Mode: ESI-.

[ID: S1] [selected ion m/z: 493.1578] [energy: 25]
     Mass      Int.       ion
  395.190      1000 C21H31O5S- (H2O4S lost)
  413.200       225 C21H33O6S- (SO3 lost)
  396.193       194
  493.156       172 precursor
  356.830        93
  278.915        87
   96.961        78   HO4S-
  174.956        61
  312.840        51
  414.203        35
  304.914        30
  152.995        20
  231.967        20
  295.905        20
  294.885        20
  288.936        19
  191.947        18
  425.164        17
  357.831        12
$$$$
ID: C21H33O9S2-; most likely C21H34O9S2 as [M-H]-. No structure assigned. Likely class: Steroids and steroid derivatives. Confidence 0.80.

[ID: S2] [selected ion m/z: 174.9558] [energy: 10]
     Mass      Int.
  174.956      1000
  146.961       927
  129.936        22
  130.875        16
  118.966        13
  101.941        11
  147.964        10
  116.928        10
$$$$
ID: Reads as calcium adduct ion (CaC3H3O6-). Confidence 0.89.

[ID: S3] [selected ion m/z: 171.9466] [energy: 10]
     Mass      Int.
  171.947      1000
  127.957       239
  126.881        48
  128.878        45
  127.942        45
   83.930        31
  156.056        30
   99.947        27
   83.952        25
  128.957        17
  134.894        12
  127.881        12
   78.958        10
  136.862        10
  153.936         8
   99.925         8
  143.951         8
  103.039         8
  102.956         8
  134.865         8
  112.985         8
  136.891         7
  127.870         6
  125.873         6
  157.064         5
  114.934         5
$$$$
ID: Likely inorganic or metal-containing ion. Confidence 0.80.

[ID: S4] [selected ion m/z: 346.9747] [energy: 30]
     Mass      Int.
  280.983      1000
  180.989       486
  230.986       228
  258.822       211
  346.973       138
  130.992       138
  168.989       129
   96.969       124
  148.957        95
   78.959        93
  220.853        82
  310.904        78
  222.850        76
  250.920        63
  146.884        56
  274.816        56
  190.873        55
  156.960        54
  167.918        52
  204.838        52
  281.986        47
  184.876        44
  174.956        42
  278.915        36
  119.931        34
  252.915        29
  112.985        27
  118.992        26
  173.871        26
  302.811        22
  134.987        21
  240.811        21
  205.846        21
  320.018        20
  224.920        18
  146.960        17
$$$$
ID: Likely inorganic or metal-containing ion. Confidence 0.80.

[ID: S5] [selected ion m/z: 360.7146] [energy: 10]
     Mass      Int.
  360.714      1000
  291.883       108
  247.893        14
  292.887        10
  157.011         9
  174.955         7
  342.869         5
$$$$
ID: Likely inorganic or metal-containing ion. Confidence 0.80.

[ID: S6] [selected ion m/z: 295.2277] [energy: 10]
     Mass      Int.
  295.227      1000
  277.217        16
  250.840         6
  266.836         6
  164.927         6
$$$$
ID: C18H31O3-; most likely C18H32O3 as [M-H]-. No structure assigned.

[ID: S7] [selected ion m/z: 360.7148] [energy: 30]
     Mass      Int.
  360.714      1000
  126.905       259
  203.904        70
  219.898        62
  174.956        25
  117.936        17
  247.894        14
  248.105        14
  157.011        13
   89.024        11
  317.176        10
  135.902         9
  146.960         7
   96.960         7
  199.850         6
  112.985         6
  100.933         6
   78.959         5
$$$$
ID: Likely inorganic or metal-containing ion. Confidence 0.80.

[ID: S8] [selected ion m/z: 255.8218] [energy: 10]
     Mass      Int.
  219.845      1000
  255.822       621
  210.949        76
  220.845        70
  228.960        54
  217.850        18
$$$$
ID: Likely inorganic or metal-containing ion. A better scan would help confirm this. Confidence 0.78.

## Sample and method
Study organism: Homo sapiens
Study: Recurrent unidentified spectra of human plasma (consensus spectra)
